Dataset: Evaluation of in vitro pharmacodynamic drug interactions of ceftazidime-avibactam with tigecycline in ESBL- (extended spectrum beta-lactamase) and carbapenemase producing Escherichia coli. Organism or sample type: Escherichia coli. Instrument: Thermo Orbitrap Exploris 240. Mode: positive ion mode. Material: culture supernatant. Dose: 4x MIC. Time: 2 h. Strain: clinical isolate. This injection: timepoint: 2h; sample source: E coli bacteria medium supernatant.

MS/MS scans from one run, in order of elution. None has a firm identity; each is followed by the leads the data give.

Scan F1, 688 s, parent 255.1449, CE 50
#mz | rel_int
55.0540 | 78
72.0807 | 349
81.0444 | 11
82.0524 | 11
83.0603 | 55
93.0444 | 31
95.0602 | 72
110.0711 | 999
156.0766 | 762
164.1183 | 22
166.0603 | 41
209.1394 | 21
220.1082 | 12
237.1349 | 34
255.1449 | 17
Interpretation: [M+H]+ of C11H18N4O3; probably valylhistidine, CC(C)C(N)C(=O)NC(Cc1cnc[nH]1)C(=O)O or a near isomer. Likely class: Carboxylic acids and derivatives. Confidence 0.73.
Chance of each structure for C11H18N4O3 [M+H]+: 0.73 valylhistidine, CC(C)C(N)C(=O)NC(Cc1cnc[nH]1)C(=O)O | 0.27 something else
Fragment ions: 255.1449: C11H19N4O3+ precursor | 166.0603: C7H8N3O2+ loss of C4H11NO | 156.0766: C6H10N3O2+ loss of C5H9NO | 110.0711: C5H8N3+ | 95.0602: C5H7N2+ | 83.0603: C4H7N2+ | 72.0807: C4H10N+ | 55.0540: C4H7+

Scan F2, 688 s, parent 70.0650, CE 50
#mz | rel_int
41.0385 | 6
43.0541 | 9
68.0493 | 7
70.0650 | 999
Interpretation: Ion formula C4H8N+; adduct and structure open. Possibly formed in the source. Confidence 0.99.
Fragment ions: 70.0650: C4H8N+ precursor | 43.0541: C3H7+ loss of HCN | 41.0385: C3H5+ loss of CH3N

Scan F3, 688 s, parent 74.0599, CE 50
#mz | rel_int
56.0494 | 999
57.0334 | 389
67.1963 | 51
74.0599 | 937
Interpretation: Likely formula C3H7NO ([M+H]+, ion C3H8NO+). Confidence 0.89.
Chance of each structure for C3H7NO [M+H]+: 0.39 Aminoacetone, CC(=O)CN | 0.09 Propanamide, CCC(N)=O | 0.03 2-aminoprop-2-en-1-ol, C=C(N)CO | 0.49 something else
Fragment ions: 74.0599: C3H8NO+ precursor | 57.0334: C3H5O+ loss of NH3 | 56.0494: C3H6N+ loss of H2O

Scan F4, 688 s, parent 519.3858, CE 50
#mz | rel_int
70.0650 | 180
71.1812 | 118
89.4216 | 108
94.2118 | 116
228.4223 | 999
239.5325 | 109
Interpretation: Ion formula C24H51N6O6+; adduct and structure open. A better scan would help confirm this. Some main peaks are unassigned, so the spectrum may be mixed.

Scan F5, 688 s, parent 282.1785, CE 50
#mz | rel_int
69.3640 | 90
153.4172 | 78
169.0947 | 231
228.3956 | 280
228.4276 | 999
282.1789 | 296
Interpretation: Ion formula C12H25N3NaO3+; adduct and structure open. A better scan would help confirm this. Some main peaks are unassigned, so the spectrum may be mixed.

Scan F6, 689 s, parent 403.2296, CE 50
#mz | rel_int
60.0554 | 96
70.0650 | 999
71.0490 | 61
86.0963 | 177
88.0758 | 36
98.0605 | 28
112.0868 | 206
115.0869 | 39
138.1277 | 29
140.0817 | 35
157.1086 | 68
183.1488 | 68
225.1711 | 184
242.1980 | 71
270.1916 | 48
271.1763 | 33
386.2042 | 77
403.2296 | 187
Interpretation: [M+H]+ of C16H30N6O6; a weak lead is Arg-Ile-Asp, CCC(C)C(NC(=O)C(N)CCCN=C(N)N)C(=O)NC(CC(=O)O)C(=O)O or something close to it. Confidence 0.52.
Chance of each structure for C16H30N6O6 [M+H]+: 0.27 Arg-Ile-Asp, CCC(C)C(NC(=O)C(N)CCCN=C(N)N)C(=O)NC(CC(=O)O)C(=O)O | 0.06 Arg-Leu-Asp, CC(C)CC(NC(=O)C(N)CCCN=C(N)N)C(=O)NC(CC(=O)O)C(=O)O | 0.67 something else
Fragment ions: 403.2296: C16H31N6O6+ precursor | 270.1916: C12H24N5O2+ | 242.1980: C11H24N5O+ | 225.1711: C11H21N4O+ | 183.1488: C10H19N2O+ | 157.1086: C6H13N4O+ | 112.0868: C5H10N3+ | 86.0963: C5H12N+ | 71.0490: C4H7O+ | 70.0650: C4H8N+

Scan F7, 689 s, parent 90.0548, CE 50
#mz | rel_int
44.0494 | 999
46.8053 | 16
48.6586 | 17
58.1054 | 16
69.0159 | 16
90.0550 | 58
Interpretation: Likely formula C3H7NO2 ([M+H]+, ion C3H8NO2+). A better scan would help confirm this. Confidence 0.78.
Chance of each structure for C3H7NO2 [M+H]+: 0.31 Alanine, CC(N)C(=O)O | 0.03 beta-Alanine, NCCC(=O)O | 0.03 Sarcosine, CNCC(=O)O | 0.63 something else
Fragment ions: 90.0550: C3H8NO2+ precursor | 44.0494: C2H6N+ loss of CH2O2

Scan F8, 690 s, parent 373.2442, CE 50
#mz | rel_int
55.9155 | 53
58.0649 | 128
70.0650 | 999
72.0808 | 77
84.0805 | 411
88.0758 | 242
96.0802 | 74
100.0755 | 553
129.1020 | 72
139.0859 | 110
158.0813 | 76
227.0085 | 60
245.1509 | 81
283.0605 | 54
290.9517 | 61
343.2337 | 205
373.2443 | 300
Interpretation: Losses from the precursor: CH2O to 343.2337. Tentative formulas, best first: C17H33N4O5+ (75% of fragment height). Top candidate: [M+H]+ of C17H32N4O5. Under C17H33N4O5+: fragment formulas: 343.2337 C16H31N4O4+, 158.0813 C7H12NO3+, 139.0859 C7H11N2O+, 129.1020 C6H13N2O+, 100.0755 C5H10NO+, 96.0802 C6H10N+, 88.0758 C4H10NO+, 84.0805 C5H10N+, 72.0808 C4H10N+, 70.0650 C4H8N+, 58.0649 C3H8N+.

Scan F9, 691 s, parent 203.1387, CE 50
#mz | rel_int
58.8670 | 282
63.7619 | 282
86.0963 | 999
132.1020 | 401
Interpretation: Likely formula C9H18N2O3 ([M+H]+, ion C9H19N2O3+). Likely class: Carboxylic acids and derivatives. Confidence 0.98.
Chance of each structure for C9H18N2O3 [M+H]+: 0.39 Ala-Leu, CC(C)CC(NC(=O)C(C)N)C(=O)O | 0.10 Ala-Ile, CCC(C)C(NC(=O)C(C)N)C(=O)O | 0.51 something else
Fragment ions: 132.1020: C6H14NO2+ loss of C3H5NO | 86.0963: C5H12N+

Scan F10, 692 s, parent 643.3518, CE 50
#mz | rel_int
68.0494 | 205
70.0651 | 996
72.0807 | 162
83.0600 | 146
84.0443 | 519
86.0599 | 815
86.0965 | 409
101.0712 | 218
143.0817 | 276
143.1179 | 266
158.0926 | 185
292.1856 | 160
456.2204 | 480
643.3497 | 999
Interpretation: Likely formula C26H46N10O9 ([M+H]+, ion C26H47N10O9+). Confidence 0.85.
Fragment ions: 643.3497: C26H47N10O9+ precursor | 456.2204: C18H30N7O7+ | 292.1856: C12H26N3O5+ | 158.0926: C6H12N3O2+ | 143.1179: C7H15N2O+ | 143.0817: C6H11N2O2+ | 101.0712: C4H9N2O+ | 86.0965: C5H12N+ | 86.0599: C4H8NO+ | 84.0443: C4H6NO+ | 83.0600: C4H7N2+ | 72.0807: C4H10N+ | 70.0651: C4H8N+ | 68.0494: C4H6N+

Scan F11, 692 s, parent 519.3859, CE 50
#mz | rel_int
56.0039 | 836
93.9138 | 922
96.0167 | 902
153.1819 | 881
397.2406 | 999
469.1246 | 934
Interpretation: Ion formula C24H51N6O6+; adduct and structure open. A better scan would help confirm this. Some main peaks are unassigned, so the spectrum may be mixed.

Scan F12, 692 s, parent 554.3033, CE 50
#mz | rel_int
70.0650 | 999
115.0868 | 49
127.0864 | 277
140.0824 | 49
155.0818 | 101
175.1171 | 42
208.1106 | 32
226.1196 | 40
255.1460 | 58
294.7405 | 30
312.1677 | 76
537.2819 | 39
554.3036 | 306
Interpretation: [M+H]+ of C23H39N9O7; a weak lead is CC(NC(=O)C1CCCN1C(=O)CN)C(=O)NCC(=O)N1CCCC1C(=O)NC(CCCN=C(N)N)C(=O)O or something close to it. Confidence 0.50.
Chance of each structure for C23H39N9O7 [M+H]+: 0.33 CC(NC(=O)C1CCCN1C(=O)CN)C(=O)NCC(=O)N1CCCC1C(=O)NC(CCCN=C(N)N)C(=O)O | 0.67 something else
Fragment ions: 554.3036: C23H40N9O7+ precursor | 155.0818: C7H11N2O2+ | 140.0824: C6H10N3O+ | 127.0864: C6H11N2O+ | 115.0868: C5H11N2O+ | 70.0650: C4H8N+

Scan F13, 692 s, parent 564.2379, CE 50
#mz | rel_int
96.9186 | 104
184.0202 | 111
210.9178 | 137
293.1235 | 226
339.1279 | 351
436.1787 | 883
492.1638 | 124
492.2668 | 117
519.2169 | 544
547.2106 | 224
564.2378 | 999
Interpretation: Likely formula C22H35N7O9 ([M+Na]+, ion C22H35N7NaO9+). A better scan would help confirm this. Confidence 0.87.
Fragment ions: 564.2378: C22H35N7NaO9+ precursor | 547.2106: C22H32N6NaO9+ loss of NH3 | 519.2169: C21H32N6NaO8+ loss of CH3NO | 339.1279: C12H20N4NaO6+

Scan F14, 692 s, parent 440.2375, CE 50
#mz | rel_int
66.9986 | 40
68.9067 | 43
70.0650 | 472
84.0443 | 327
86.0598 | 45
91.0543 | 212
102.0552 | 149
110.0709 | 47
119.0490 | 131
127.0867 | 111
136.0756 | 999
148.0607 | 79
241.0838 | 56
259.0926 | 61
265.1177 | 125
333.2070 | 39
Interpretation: By mass alone: 148.0607 C5H10NO4+, 136.0756 C8H10NO+, 127.0867 C6H11N2O+, 102.0552 C4H8NO2+, 91.0543 C7H7+, 84.0443 C4H6NO+, 70.0650 C4H8N+. The spectrum may be mixed.

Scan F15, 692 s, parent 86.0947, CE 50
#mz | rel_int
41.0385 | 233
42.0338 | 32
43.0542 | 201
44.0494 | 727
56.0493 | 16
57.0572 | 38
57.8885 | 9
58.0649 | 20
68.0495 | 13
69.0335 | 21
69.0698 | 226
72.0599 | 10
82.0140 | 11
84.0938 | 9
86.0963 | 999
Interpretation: Likely formula C5H11N ([M+H]+, ion C5H12N+). Confidence 0.83.
Fragment ions: 69.0698: C5H9+ loss of NH3 | 44.0494: C2H6N+ loss of C3H6 | 43.0542: C3H7+ loss of C2H5N | 42.0338: C2H4N+ loss of C3H8 | 41.0385: C3H5+ loss of C2H7N
